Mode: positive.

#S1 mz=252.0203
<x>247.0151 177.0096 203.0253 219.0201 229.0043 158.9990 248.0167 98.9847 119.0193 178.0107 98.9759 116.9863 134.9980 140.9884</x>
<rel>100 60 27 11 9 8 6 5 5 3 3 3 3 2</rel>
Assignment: Reads as metal adduct ion. Collision energy 27.5.

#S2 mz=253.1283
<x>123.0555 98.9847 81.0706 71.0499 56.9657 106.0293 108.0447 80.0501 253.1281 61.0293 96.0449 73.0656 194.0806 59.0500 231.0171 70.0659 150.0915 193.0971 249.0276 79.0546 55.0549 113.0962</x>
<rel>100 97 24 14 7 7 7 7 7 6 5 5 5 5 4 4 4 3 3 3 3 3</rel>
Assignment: Low-mass fragments fit 123.0555 C6H7N2O+, 108.0447 C6H6NO+, 96.0449 C5H6NO+, 81.0706 C6H9+, 80.0501 C5H6N+. No formula scored well. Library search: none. Collision energy 27.5.

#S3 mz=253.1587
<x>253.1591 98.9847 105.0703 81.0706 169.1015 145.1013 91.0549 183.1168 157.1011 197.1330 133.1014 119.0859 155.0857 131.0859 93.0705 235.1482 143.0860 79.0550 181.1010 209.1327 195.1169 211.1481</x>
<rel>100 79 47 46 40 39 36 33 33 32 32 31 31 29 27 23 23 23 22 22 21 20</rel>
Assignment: Best ion formula, uncertain: C18H21O+. Collision energy 27.5.
Peak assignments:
79.0550 C6H7+
81.0706 C6H9+
91.0549 C7H7+
93.0705 C7H9+
105.0703 C8H9+
119.0859 C9H11+
131.0859 C10H11+
133.1014 C10H13+
143.0860 C11H11+
145.1013 C11H13+
155.0857 C12H11+ loss of C6H10O
157.1011 C12H13+ loss of C6H8O
169.1015 C13H13+ loss of C5H8O
181.1010 C14H13+ loss of C4H8O
183.1168 C14H15+ loss of C4H6O
195.1169 C15H15+ loss of C3H6O
197.1330 C15H17+ loss of C3H4O
209.1327 C16H17+ loss of C2H4O
211.1481 C16H19+ loss of C2H2O
235.1482 C18H19+ loss of H2O
253.1591 precursor

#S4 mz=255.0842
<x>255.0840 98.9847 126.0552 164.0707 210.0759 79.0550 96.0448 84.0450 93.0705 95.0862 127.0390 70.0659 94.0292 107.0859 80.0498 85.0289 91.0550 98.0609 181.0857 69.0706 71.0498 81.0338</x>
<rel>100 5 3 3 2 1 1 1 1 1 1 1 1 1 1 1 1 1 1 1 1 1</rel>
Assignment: Low-mass fragments fit 127.0390 C6H7O3+, 126.0552 C6H8NO2+, 96.0448 C5H6NO+, 95.0862 C7H11+, 94.0292 C5H4NO+, 93.0705 C7H9+, 91.0550 C7H7+, 85.0289 C4H5O2+, 84.0450 C4H6NO+, 81.0338 C5H5O+, 80.0498 C5H6N+, 79.0550 C6H7+, 71.0498 C4H7O+, 70.0659 C4H8N+, 69.0706 C5H9+. No formula scored well. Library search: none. Collision energy 27.5.

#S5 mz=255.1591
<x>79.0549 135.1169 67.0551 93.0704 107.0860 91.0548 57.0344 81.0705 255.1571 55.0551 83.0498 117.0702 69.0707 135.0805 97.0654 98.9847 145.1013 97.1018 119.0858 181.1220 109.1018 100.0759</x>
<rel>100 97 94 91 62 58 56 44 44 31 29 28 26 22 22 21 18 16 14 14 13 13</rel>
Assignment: Precursor loses C6H10O4 to 109.1018. Low-mass fragments fit 135.1169 C10H15+, 135.0805 C9H11O+, 119.0858 C9H11+, 109.1018 C8H13+, 107.0860 C8H11+, 97.1018 C7H13+, 97.0654 C6H9O+, 93.0704 C7H9+, 91.0548 C7H7+, 83.0498 C5H7O+, 81.0705 C6H9+, 79.0549 C6H7+. No formula scored well. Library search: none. Collision energy 27.5.

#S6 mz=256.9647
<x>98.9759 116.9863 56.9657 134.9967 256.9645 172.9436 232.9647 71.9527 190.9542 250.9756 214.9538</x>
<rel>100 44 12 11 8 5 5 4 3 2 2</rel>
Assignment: Reads as inorganic or metal-containing ion. Collision energy 27.5.

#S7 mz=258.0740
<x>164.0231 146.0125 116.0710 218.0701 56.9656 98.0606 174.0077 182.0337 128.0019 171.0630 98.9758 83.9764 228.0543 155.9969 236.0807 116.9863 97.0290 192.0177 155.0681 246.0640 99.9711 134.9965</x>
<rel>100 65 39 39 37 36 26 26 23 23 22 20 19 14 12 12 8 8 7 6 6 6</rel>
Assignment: Low-mass fragments fit 116.0710 C5H10NO2+, 98.0606 C5H8NO+, 97.0290 C5H5O2+. No formula scored well. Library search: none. Collision energy 27.5.

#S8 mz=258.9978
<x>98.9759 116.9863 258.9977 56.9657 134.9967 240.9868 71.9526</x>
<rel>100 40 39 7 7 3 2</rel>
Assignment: Reads as inorganic or metal-containing ion. Collision energy 27.5.

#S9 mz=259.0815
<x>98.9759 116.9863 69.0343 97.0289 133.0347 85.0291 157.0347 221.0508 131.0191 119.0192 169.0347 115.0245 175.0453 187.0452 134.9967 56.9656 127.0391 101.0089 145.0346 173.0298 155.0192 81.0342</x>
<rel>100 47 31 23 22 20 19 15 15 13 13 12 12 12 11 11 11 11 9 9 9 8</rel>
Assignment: Precursor loses C5H8O4 to 127.0391, C6H10O5 to 97.0289. Low-mass fragments fit 127.0391 C6H7O3+, 97.0289 C5H5O2+, 85.0291 C4H5O2+, 81.0342 C5H5O+. No formula scored well. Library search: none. Collision energy 27.5.

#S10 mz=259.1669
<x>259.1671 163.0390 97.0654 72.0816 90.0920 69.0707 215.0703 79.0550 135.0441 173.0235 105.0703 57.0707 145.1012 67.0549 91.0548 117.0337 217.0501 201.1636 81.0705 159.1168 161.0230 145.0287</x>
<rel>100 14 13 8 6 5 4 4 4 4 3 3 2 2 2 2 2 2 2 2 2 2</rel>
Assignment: Low-mass fragments fit 105.0703 C8H9+, 97.0654 C6H9O+, 91.0548 C7H7+, 90.0920 C4H12NO+, 81.0705 C6H9+, 79.0550 C6H7+, 67.0549 C5H7+. No formula scored well. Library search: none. Collision energy 27.5.

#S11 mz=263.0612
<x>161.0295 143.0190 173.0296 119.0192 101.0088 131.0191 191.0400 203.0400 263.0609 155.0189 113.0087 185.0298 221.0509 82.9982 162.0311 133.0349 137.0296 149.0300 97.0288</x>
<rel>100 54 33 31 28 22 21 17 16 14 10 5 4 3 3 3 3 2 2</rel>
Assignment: Precursor loses C2H4O2 to 203.0400, C5H8O4 to 131.0191, C6H10O5 to 101.0088. No formula scored well. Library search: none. Collision energy 27.5.

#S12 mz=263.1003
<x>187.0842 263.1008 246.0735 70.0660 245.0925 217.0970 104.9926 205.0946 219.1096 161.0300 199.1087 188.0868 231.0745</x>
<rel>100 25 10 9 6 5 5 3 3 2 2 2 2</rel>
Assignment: Best ion formula, uncertain: C11H16N2NaO4+. Collision energy 27.5.
Peak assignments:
70.0660 C4H8N+
187.0842 C9H12N2NaO+ loss of C2H4O3
246.0735 C11H13NNaO4+ loss of NH3
263.1008 precursor

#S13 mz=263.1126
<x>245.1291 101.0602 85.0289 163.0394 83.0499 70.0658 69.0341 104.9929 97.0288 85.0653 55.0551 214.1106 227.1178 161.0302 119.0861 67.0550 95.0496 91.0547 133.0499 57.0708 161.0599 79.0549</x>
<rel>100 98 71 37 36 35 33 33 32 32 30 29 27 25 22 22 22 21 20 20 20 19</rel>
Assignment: Precursor loses C6H10O5 to 101.0602, C6H12O6 to 83.0499. Low-mass fragments fit 133.0499 C5H9O4+, 119.0861 C9H11+, 101.0602 C5H9O2+, 97.0288 C5H5O2+, 95.0496 C6H7O+, 85.0653 C5H9O+, 85.0289 C4H5O2+, 79.0549 C6H7+, 70.0658 C4H8N+, 69.0341 C4H5O+, 67.0550 C5H7+. No formula scored well. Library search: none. Collision energy 27.5.

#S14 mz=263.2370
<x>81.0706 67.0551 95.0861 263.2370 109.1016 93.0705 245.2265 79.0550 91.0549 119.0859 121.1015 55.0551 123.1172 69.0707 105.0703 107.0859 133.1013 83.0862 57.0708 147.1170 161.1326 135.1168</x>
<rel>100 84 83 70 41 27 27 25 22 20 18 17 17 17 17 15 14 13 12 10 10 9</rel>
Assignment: Composition C18H31O+; not identified further. Class: Fatty Acyls. Collision energy 27.5.
Peak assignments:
55.0551 C4H7+
57.0708 C4H9+
67.0551 C5H7+
69.0707 C5H9+
79.0550 C6H7+
81.0706 C6H9+
83.0862 C6H11+
91.0549 C7H7+
93.0705 C7H9+
95.0861 C7H11+
105.0703 C8H9+
107.0859 C8H11+
109.1016 C8H13+
119.0859 C9H11+
121.1015 C9H13+
123.1172 C9H15+
133.1013 C10H13+
135.1168 C10H15+
147.1170 C11H15+
161.1326 C12H17+
245.2265 C18H29+ loss of H2O
263.2370 precursor

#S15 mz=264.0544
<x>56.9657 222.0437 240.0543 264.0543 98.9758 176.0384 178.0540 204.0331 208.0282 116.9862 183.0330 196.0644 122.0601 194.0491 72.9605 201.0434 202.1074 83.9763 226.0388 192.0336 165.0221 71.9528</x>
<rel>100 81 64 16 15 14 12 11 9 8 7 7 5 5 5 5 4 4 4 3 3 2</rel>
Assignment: Reads as calcium adduct ion (CaC11H14NO4+). Collision energy 27.5.

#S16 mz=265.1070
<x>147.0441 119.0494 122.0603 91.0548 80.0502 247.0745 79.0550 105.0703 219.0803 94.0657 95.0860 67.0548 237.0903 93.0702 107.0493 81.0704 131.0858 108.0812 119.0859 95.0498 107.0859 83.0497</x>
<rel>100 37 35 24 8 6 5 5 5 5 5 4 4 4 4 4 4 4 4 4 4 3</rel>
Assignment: C14H17O5+; most likely C14H16O5 as [M+H]+. No structure assigned. Class: Cinnamic acids and derivatives. Collision energy 27.5.
Peak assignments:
67.0548 C5H7+
79.0550 C6H7+
91.0548 C7H7+
93.0702 C7H9+
95.0860 C7H11+
105.0703 C8H9+
107.0493 C7H7O+
119.0494 C8H7O+
147.0441 C9H7O2+

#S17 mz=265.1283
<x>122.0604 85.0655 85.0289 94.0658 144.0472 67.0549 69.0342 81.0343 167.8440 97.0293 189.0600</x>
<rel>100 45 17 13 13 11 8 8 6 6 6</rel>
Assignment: Best ion formula, uncertain: C11H21O7+. Some main peaks are unassigned, so the spectrum may be mixed. Collision energy 27.5.

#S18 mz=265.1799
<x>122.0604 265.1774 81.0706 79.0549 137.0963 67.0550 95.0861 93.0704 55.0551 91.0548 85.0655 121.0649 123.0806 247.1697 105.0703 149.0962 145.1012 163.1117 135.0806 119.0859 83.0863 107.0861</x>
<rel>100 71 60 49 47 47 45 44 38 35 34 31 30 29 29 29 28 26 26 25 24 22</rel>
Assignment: Precursor loses H2O to 247.1697. Low-mass fragments fit 163.1117 C11H15O+, 149.0962 C10H13O+, 145.1012 C11H13+, 137.0963 C9H13O+, 135.0806 C9H11O+, 123.0806 C8H11O+, 121.0649 C8H9O+, 119.0859 C9H11+, 107.0861 C8H11+, 105.0703 C8H9+, 95.0861 C7H11+, 93.0704 C7H9+, 91.0548 C7H7+, 85.0655 C5H9O+, 83.0863 C6H11+, 81.0706 C6H9+, 79.0549 C6H7+. No formula scored well. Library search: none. Collision energy 27.5.

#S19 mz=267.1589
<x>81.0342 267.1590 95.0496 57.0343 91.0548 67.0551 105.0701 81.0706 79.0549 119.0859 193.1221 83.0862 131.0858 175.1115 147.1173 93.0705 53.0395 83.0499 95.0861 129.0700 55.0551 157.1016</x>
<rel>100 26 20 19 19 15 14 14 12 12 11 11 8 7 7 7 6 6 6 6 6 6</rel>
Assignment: C15H23O4+; most likely C15H22O4 as [M+H]+. No structure assigned. Collision energy 27.5.
Chance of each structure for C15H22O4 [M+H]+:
O=C(CCCCCCCc1ccco1)OCC1CO1 (in silico) (14%)
none of these (86%)
Peak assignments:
53.0395 C4H5+
55.0551 C4H7+
57.0343 C3H5O+
67.0551 C5H7+
79.0549 C6H7+
81.0342 C5H5O+
81.0706 C6H9+
83.0499 C5H7O+
83.0862 C6H11+
91.0548 C7H7+
93.0705 C7H9+
95.0496 C6H7O+
95.0861 C7H11+
105.0701 C8H9+
119.0859 C9H11+
129.0700 C10H9+
131.0858 C10H11+
147.1173 C11H15+
157.1016 C12H13+
175.1115 C12H15O+ loss of C3H8O3
193.1221 C12H17O2+ loss of C3H6O2
267.1590 precursor

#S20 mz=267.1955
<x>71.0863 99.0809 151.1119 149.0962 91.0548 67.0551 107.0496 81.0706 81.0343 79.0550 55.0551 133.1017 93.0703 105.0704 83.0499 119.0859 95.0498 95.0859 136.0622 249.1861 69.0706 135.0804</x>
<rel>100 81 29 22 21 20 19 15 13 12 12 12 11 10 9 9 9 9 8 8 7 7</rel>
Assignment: Tentatively the lipid FA 16:3;O (C16H26O3, [M+H]+). Collision energy 27.5.
Peak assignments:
55.0551 C4H7+
67.0551 C5H7+
69.0706 C5H9+
71.0863 C5H11+
79.0550 C6H7+
81.0343 C5H5O+
81.0706 C6H9+
83.0499 C5H7O+
91.0548 C7H7+
93.0703 C7H9+
95.0498 C6H7O+
95.0859 C7H11+
99.0809 C6H11O+
105.0704 C8H9+
107.0496 C7H7O+
119.0859 C9H11+
133.1017 C10H13+
135.0804 C9H11O+
149.0962 C10H13O+
151.1119 C10H15O+
249.1861 C16H25O2+ loss of H2O

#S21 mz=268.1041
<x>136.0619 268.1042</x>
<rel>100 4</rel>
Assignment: [M+H]+ of C10H13N5O4; a weak lead is Adenosine, Nc1ncnc2c1ncn2C1OC(CO)C(O)C1O or something close to it. Collision energy 27.5.
Chance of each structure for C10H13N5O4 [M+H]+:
Adenosine, Nc1ncnc2c1ncn2C1OC(CO)C(O)C1O (34%)
2-(hydroxymethyl)-5-(2-imino-1H-purin-9-yl)oxolane-3,4-diol, N=c1nc2c(c[nH]1)ncn2C1OC(CO)C(O)C1O (4%)
none of these (62%)
Peak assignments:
136.0619 C5H6N5+
268.1042 precursor

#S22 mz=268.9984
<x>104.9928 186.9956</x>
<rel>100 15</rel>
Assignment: Reads as salt cluster ion (C6H9O6Na4+). Collision energy 27.5.

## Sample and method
Source given for the study: Lygodium japonicum
Mass spectrometer: Q Exactive
Data set: Reference metabolome of Lygodium japonicum, several tissues, redundant spectra removed
